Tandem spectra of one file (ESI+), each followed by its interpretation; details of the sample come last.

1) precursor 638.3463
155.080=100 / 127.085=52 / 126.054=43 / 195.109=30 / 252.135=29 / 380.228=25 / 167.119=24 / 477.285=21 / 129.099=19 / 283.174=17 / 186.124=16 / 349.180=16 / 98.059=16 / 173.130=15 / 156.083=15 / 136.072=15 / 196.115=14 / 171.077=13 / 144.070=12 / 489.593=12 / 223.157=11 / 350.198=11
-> Small ions: 167.119 C9H15N2O+. No confident formula. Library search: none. RT = 169 s

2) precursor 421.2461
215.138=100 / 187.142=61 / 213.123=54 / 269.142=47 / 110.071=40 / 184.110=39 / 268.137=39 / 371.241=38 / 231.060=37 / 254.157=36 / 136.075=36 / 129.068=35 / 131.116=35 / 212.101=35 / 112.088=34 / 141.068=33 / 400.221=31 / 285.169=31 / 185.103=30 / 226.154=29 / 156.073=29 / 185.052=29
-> No confident formula. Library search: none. RT = 167 s

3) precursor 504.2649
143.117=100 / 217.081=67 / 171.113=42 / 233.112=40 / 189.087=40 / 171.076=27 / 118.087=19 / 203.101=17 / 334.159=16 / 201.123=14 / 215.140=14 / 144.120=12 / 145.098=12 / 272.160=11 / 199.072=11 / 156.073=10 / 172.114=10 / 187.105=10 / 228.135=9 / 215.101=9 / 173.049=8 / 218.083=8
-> Small ions: 118.087 C5H12NO2+. No confident formula. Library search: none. RT = 182 s

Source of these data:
Organisms in the study include: Homo sapiens, Rattus norvegicus
Mass spectrometer: maXis
Preparation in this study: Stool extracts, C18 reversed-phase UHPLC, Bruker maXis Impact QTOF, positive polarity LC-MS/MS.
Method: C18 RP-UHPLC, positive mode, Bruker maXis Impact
Material: stool
Dataset: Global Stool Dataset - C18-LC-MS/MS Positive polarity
